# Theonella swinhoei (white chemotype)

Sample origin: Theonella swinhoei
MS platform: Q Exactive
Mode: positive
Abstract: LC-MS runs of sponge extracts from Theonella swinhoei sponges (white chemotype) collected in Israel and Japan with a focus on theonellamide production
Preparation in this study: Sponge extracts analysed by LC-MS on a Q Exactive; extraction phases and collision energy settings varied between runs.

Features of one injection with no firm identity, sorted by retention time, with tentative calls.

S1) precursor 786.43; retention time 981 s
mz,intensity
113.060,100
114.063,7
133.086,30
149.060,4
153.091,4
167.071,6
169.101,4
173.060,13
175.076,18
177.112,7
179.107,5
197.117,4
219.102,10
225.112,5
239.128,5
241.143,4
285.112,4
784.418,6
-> Fragments with one fitting formula: 113.060 C6H9O2+.

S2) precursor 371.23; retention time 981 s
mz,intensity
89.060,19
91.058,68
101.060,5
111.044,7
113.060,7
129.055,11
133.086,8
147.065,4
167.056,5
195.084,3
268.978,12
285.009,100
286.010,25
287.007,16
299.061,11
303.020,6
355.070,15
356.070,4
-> Likely siloxane background ion.

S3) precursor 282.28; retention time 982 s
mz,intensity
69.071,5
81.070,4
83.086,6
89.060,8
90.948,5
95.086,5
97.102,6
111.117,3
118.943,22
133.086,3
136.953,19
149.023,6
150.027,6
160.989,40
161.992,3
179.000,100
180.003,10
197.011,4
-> Fragments with one fitting formula: 97.102 C7H13+, 83.086 C6H11+, 69.071 C5H9+.

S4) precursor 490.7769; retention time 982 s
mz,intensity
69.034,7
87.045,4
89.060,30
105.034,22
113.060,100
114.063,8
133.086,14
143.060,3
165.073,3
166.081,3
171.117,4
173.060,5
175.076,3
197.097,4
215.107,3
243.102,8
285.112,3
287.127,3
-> Fragments with one fitting formula: 113.060 C6H9O2+, 89.060 C4H9O2+, 69.034 C4H5O+.

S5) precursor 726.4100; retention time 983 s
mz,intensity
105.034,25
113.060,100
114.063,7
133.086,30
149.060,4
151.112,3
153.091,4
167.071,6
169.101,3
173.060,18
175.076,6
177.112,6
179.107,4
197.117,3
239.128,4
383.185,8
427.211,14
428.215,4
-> Fragments with one fitting formula: 113.060 C6H9O2+.

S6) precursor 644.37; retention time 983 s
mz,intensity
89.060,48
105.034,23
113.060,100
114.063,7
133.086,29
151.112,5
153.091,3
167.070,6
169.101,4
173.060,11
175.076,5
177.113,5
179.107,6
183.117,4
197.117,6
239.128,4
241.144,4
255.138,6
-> Fragments with one fitting formula: 113.060 C6H9O2+, 89.060 C4H9O2+.

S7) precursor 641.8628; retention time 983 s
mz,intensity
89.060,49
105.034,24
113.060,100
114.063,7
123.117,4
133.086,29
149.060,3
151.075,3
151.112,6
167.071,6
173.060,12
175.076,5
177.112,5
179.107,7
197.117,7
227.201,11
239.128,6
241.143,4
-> Fragments with one fitting formula: 113.060 C6H9O2+, 89.060 C4H9O2+.

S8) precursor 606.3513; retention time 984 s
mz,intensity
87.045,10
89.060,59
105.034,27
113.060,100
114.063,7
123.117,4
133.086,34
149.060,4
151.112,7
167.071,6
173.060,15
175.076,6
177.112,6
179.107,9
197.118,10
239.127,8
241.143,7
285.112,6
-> Fragments with one fitting formula: 113.060 C6H9O2+, 89.060 C4H9O2+, 87.045 C4H7O2+.

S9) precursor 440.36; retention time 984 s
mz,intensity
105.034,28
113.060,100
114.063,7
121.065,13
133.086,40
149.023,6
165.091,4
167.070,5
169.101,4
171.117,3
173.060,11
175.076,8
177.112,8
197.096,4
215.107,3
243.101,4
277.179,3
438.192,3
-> Fragments with one fitting formula: 121.065 C8H9O+, 113.060 C6H9O2+.

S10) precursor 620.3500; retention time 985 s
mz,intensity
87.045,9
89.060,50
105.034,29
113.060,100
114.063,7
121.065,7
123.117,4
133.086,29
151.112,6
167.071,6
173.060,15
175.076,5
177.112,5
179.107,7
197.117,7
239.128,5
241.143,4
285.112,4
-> Fragments with one fitting formula: 121.065 C8H9O+, 113.060 C6H9O2+, 89.060 C4H9O2+, 87.045 C4H7O2+.

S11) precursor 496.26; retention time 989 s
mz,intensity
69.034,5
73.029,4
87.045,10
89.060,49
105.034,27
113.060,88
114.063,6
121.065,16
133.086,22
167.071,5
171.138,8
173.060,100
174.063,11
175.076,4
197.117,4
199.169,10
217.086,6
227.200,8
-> Fragments with one fitting formula: 121.065 C8H9O+, 113.060 C6H9O2+, 89.060 C4H9O2+, 87.045 C4H7O2+, 69.034 C4H5O+.

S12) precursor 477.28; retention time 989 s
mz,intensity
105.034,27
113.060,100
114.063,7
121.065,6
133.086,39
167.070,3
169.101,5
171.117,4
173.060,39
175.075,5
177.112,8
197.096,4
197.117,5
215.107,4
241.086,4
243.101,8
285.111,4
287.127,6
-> Fragments with one fitting formula: 121.065 C8H9O+, 113.060 C6H9O2+.

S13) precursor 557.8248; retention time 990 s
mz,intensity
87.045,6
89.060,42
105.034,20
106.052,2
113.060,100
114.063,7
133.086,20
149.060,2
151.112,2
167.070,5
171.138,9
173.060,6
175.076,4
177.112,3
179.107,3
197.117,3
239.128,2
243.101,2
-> Fragments with one fitting formula: 113.060 C6H9O2+, 89.060 C4H9O2+, 87.045 C4H7O2+.

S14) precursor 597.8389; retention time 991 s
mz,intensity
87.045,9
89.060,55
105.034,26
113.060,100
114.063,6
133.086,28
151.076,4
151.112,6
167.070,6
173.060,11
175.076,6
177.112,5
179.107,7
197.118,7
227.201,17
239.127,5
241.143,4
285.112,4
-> Fragments with one fitting formula: 113.060 C6H9O2+, 89.060 C4H9O2+, 87.045 C4H7O2+.

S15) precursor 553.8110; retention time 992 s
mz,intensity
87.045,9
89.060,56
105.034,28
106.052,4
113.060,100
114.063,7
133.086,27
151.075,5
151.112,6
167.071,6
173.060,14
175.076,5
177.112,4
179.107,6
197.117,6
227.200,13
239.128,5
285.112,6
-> Fragments with one fitting formula: 113.060 C6H9O2+, 89.060 C4H9O2+, 87.045 C4H7O2+.
